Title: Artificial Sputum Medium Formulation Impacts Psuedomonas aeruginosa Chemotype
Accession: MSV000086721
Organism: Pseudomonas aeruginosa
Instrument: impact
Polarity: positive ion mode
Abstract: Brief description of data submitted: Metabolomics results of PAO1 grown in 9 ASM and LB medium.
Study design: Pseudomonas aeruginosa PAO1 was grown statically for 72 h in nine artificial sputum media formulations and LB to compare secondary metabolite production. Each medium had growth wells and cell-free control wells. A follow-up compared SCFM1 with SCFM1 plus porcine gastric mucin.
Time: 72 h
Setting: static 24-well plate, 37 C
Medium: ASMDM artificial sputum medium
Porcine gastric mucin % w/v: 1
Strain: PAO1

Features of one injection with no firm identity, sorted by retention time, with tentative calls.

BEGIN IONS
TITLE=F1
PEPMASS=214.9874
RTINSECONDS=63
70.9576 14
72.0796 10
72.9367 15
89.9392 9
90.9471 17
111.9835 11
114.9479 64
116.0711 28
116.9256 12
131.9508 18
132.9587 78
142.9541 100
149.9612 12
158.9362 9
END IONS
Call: Reads as inorganic or metal-containing ion.

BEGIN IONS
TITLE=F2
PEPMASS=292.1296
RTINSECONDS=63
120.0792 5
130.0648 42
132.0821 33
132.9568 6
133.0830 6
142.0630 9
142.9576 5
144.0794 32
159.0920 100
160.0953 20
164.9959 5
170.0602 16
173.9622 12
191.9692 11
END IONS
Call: [M+H]+ of C14H17N3O4; probably Trp-Ser, NC(Cc1c[nH]c2ccccc12)C(=O)NC(CO)C(=O)O or a near isomer. Class: Carboxylic acids and derivatives.
Peak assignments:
- 120.0792 C8H10N+
- 130.0648 C9H8N+
- 144.0794 C10H10N+
- 159.0920 C10H11N2+
- 170.0602 C11H8NO+
Structure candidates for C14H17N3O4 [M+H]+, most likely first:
- Trp-Ser, NC(Cc1c[nH]c2ccccc12)C(=O)NC(CO)C(=O)O: 74%
- something else: 26%

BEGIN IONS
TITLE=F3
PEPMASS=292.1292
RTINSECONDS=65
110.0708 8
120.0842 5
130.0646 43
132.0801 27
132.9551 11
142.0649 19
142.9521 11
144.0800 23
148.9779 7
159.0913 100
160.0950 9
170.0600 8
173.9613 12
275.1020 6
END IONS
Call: [M+H]+ of C14H17N3O4; probably Trp-Ser, NC(Cc1c[nH]c2ccccc12)C(=O)NC(CO)C(=O)O or a near isomer. Class: Carboxylic acids and derivatives.
Peak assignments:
- 110.0708 C5H8N3+
- 130.0646 C9H8N+
- 132.0801 C9H10N+
- 142.0649 C10H8N+
- 144.0800 C10H10N+
- 159.0913 C10H11N2+
- 170.0600 C11H8NO+
- 275.1020 C14H15N2O4+ (loss of NH3)
Structure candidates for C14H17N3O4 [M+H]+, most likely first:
- Trp-Ser, NC(Cc1c[nH]c2ccccc12)C(=O)NC(CO)C(=O)O: 71%
- something else: 29%

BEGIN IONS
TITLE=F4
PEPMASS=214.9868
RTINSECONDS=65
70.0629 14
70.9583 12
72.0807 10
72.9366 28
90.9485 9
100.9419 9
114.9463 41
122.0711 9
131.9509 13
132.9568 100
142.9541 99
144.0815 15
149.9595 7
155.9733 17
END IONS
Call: Reads as inorganic or metal-containing ion.

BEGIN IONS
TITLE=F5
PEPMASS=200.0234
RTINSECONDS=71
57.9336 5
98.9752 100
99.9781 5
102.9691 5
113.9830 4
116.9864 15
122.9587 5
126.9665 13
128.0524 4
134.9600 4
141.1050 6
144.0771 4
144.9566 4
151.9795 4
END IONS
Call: Reads as inorganic or metal-containing ion.

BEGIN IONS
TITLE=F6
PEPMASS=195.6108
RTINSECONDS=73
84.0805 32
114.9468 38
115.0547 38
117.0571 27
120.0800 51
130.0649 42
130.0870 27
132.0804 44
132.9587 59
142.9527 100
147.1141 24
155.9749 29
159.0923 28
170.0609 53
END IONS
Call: Formula: undetermined. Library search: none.

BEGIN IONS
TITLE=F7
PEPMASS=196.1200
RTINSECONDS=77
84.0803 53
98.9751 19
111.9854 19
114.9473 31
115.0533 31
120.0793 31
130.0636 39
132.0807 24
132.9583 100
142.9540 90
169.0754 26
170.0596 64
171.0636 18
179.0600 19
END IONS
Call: Formula: undetermined. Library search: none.

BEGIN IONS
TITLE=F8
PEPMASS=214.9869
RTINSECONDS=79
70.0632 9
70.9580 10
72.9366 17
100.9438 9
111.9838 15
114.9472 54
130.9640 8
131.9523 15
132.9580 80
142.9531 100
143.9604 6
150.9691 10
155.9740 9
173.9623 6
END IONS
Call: Reads as inorganic or metal-containing ion.

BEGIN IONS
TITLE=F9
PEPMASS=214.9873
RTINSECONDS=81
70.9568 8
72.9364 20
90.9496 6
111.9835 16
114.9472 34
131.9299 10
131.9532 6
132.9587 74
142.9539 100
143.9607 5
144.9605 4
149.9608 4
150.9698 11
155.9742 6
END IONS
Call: Reads as inorganic or metal-containing ion.

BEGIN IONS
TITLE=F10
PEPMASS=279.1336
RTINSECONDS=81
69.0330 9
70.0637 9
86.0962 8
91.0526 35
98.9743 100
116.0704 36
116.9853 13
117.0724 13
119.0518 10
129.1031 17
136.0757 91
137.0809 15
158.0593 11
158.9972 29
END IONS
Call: Tentatively tyrosyl-proline, NC(Cc1ccc(O)cc1)C(=O)N1CCCC1C(=O)O or a related isomer (C14H18N2O4, [M+H]+).

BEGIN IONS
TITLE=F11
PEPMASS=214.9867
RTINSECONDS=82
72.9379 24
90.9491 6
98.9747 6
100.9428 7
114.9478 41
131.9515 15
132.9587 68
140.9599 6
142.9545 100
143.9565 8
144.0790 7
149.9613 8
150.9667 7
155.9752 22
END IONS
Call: Reads as inorganic or metal-containing ion.

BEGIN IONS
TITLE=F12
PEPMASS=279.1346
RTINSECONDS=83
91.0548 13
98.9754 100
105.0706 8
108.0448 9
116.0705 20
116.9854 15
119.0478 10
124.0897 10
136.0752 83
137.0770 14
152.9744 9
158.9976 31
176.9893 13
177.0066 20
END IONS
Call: Ion formula C14H19N2O4+; adduct and structure open. Some main peaks are unassigned, so the spectrum may be mixed.

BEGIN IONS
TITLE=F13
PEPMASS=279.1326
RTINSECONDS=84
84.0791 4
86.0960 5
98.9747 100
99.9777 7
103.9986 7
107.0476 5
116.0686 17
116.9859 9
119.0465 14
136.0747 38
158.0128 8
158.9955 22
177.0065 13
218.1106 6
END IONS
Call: Ion formula C14H19N2O4+; adduct and structure open. Some main peaks are unassigned, so the spectrum may be mixed.

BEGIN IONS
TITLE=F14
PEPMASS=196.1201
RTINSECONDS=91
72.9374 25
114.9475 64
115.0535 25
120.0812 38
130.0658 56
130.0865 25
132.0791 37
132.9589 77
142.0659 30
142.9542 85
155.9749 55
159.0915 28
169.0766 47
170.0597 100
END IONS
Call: Small ions: 130.0865 C6H12NO2+, 120.0812 C8H10N+. Formula: undetermined. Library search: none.

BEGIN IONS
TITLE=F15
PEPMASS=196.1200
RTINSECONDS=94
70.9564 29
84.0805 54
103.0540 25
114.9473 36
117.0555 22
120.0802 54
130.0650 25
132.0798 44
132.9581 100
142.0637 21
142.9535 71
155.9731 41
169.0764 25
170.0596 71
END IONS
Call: Small ions: 120.0802 C8H10N+. Formula: undetermined. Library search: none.

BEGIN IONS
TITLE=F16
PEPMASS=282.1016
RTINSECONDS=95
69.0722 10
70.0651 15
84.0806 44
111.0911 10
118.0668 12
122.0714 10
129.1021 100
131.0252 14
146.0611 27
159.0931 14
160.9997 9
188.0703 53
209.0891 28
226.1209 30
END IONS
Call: Small ions: 111.0911 C6H11N2+, 84.0806 C5H10N+, 70.0651 C4H8N+. Formula candidates: C11H16N5O2S+ (83% of fragment height). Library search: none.

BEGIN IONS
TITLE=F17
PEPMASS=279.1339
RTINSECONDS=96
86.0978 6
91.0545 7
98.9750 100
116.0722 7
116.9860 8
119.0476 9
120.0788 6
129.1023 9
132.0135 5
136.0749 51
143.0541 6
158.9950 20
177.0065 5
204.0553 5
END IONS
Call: Ion formula C14H19N2O4+; adduct and structure open. Some main peaks are unassigned, so the spectrum may be mixed.

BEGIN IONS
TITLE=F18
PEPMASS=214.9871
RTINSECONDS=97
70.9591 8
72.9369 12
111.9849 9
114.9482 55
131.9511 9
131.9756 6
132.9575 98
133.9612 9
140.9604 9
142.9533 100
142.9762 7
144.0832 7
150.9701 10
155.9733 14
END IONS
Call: Reads as inorganic or metal-containing ion.

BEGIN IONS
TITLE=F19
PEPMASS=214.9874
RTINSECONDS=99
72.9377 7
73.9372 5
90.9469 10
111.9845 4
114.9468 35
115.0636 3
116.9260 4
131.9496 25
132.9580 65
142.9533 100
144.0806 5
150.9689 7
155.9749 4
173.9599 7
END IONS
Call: Reads as inorganic or metal-containing ion.

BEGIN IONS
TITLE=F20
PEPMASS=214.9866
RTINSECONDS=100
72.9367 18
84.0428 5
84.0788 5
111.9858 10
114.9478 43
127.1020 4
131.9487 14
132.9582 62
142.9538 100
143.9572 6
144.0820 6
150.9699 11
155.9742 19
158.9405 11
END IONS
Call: Reads as inorganic or metal-containing ion.

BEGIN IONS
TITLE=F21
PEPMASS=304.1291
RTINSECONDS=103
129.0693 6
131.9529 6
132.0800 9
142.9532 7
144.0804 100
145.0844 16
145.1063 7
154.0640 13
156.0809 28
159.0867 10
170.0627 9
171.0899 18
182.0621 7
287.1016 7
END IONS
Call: Tentative composition C15H18N3O4+.
Peak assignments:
- 129.0693 C10H9+
- 132.0800 C9H10N+
- 144.0804 C10H10N+
- 154.0640 C11H8N+
- 156.0809 C11H10N+
- 171.0899 C11H11N2+
- 287.1016 C15H15N2O4+ (loss of NH3)

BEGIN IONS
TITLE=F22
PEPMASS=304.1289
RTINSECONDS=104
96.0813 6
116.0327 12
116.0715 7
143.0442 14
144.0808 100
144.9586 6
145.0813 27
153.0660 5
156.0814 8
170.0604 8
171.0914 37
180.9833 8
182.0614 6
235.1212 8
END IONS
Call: Tentative composition C15H18N3O4+.
Peak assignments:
- 96.0813 C6H10N+
- 116.0327 C4H6NO3+
- 143.0442 C5H7N2O3+
- 144.0808 C10H10N+
- 153.0660 C7H9N2O2+
- 170.0604 C11H8NO+
- 171.0914 C11H11N2+
Structure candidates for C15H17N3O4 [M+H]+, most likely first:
- NC(CO)C(=O)N1Cc2[nH]c3ccccc3c2CC1C(=O)O: 8%
- N-[(4-methyl-1H-indol-1-yl)acetyl]glycylglycine, Cc1cccc2c1ccn2CC(=O)NCC(=O)NCC(=O)O: 3%
- something else: 89%

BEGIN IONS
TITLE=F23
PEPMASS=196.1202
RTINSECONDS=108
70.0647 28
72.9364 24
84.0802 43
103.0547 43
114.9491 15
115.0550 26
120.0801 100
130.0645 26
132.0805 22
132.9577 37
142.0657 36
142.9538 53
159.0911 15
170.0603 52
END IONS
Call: Small ions: 120.0801 C8H10N+. Formula: undetermined. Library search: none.

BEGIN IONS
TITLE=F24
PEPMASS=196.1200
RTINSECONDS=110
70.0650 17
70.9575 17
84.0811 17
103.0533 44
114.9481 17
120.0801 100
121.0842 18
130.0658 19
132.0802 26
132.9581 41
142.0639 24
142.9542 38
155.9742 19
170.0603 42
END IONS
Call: Small ions: 120.0801 C8H10N+. Formula: undetermined. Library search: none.

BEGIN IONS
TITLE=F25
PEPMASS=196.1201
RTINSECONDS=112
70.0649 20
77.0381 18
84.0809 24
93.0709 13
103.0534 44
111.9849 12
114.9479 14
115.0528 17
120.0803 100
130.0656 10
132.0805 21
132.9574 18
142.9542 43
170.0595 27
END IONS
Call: Small ions: 120.0803 C8H10N+. Formula: undetermined. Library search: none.

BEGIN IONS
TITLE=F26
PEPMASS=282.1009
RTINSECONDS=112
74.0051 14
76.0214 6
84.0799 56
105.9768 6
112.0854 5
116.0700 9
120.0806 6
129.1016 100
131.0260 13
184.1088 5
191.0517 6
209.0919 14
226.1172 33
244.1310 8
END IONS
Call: Small ions: 120.0806 C8H10N+, 116.0700 C5H10NO2+, 84.0799 C5H10N+. Formula: undetermined. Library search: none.

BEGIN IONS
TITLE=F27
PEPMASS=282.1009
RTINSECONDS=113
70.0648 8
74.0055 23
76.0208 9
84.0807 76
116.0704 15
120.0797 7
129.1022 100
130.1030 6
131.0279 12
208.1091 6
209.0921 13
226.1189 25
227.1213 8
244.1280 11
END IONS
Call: Small ions: 129.1022 C6H13N2O+, 120.0797 C8H10N+, 116.0704 C5H10NO2+, 84.0807 C5H10N+, 70.0648 C4H8N+. Formula candidates: C11H16N5O2S+ (72% of fragment height). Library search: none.

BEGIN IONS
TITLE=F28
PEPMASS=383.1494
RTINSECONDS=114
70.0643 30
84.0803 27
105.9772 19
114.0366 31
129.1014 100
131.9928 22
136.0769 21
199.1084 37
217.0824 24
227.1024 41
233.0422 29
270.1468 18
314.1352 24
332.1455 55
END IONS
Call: Small ions: 84.0803 C5H10N+, 70.0643 C4H8N+. Formula: undetermined. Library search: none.

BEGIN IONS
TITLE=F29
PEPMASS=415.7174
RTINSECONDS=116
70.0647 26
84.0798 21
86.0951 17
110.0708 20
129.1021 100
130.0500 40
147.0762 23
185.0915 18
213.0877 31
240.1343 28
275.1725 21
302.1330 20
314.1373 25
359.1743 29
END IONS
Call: Small ions: 130.0500 C5H8NO3+, 86.0951 C5H12N+, 84.0798 C5H10N+, 70.0647 C4H8N+. Formula: undetermined. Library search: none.
